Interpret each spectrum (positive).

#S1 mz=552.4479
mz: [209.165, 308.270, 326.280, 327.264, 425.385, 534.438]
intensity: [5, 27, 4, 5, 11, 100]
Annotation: C30H58N5O4+; most likely C30H57N5O4 as [M+H]+. No structure assigned. Confidence 0.79. tR 35.6 min.
Possible structures for C30H57N5O4 [M+H]+ (probability): O=C1CCCCC(=O)NCCCCCCNC(=O)CCCCC(=O)NCCCCCCNCCCCCCN1 (in silico), p=0.17; other, p=0.83
Peak assignments: 209.165 C12H21N2O+; 308.270 C18H34N3O+; 326.280 C18H36N3O2+; 327.264 C18H35N2O3+; 425.385 C24H49N4O2+; 534.438 C30H56N5O3+ (loss of H2O)

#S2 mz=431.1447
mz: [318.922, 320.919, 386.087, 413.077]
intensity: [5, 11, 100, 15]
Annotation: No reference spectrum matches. Ranked ion formulas (unconfirmed): C21H23N2O8+, score 0.12. Neutral losses: C2H7N to 386.087. tR 35.8 min.

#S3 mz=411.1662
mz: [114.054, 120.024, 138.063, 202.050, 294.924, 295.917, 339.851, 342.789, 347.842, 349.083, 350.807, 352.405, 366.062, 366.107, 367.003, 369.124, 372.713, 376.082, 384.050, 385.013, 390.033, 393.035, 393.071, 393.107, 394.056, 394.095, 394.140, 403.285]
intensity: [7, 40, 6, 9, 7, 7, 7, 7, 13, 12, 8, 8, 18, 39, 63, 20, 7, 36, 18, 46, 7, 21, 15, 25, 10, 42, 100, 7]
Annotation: Best ion formula, uncertain: C21H23N4O5+. Much of the strong signal is not assigned to this ion. tR 36.0 min.

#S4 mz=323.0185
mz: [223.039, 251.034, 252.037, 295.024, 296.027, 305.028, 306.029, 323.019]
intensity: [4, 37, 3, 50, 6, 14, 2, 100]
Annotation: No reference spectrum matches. Ranked ion formulas (unconfirmed): C12H12NaO7S+, score 0.13. Neutral losses: CO to 295.024. tR 36.3 min.

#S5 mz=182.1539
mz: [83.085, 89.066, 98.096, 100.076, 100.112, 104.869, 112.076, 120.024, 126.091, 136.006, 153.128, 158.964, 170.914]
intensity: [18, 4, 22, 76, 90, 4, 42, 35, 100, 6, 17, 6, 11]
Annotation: C11H20NO+; most likely C11H19NO as [M+H]+. No structure assigned. Confidence 0.89. tR 36.6 min.
Peak assignments: 83.085 C6H11+ (loss of C5H9NO); 98.096 C6H12N+ (loss of C5H8O); 100.076 C5H10NO+ (loss of C6H10); 100.112 C6H14N+ (loss of C5H6O); 112.076 C6H10NO+ (loss of C5H10); 126.091 C7H12NO+ (loss of C4H8); 153.128 C10H17O+ (loss of CH3N)

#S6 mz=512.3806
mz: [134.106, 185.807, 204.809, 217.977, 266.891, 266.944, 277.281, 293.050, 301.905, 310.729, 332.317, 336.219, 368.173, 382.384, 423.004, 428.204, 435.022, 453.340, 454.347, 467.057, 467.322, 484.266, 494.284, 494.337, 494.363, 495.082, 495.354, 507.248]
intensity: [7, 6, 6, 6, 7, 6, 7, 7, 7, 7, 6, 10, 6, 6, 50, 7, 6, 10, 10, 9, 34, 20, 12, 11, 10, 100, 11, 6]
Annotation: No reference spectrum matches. No formula scored well. Neutral losses: NH3 to 495.354, C2H7N to 467.322. tR 37.6 min.

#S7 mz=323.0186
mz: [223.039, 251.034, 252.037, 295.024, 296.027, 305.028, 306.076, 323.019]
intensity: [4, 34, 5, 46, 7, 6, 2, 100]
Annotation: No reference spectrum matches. Ranked ion formulas (unconfirmed): C12H12NaO7S+, score 0.12. Neutral losses: CO to 295.024. tR 37.9 min.

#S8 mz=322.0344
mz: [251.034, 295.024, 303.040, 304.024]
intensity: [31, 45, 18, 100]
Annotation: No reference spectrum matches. Ranked ion formulas (unconfirmed): C9H12N3O8S+, score 0.18; C12H13NNaO6S+, score 0.16. Neutral losses: H2O to 304.024, HCN to 295.024. tR 38.0 min.

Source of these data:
Source given for the study: environmental samples
Instrument: LTQ Orbitrap Velos Pro
Health: hydraulic fracturing unimpacted
Setting: East Elk stream
Material: stream water
Time: day 21
Treatment: DBNPA biocide
Microcosm type: biotic
Dataset: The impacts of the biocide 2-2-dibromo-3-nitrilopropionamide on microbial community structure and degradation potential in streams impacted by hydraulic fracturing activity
